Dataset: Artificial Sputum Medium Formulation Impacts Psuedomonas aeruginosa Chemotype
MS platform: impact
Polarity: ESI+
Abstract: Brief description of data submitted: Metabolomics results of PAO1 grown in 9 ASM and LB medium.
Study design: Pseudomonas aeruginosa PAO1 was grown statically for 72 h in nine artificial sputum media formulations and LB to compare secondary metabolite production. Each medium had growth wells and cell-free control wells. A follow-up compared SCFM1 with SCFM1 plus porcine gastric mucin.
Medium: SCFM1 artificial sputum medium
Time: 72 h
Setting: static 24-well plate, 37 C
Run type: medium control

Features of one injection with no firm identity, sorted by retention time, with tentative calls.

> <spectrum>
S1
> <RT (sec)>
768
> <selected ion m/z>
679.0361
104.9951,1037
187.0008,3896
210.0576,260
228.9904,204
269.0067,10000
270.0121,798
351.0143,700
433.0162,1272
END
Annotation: Tentative formulas, best first: C18H25NaO24P+ 0.09. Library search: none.

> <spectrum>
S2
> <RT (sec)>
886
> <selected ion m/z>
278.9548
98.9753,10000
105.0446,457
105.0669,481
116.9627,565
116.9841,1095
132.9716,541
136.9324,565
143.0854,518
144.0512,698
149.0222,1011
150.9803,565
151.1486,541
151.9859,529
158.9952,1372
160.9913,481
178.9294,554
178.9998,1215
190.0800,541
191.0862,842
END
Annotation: Likely inorganic or metal-containing ion. A better scan would help confirm this.

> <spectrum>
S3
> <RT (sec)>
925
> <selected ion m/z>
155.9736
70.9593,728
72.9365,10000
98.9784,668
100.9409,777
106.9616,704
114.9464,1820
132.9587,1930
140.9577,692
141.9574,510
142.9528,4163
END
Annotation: Likely inorganic or metal-containing ion.
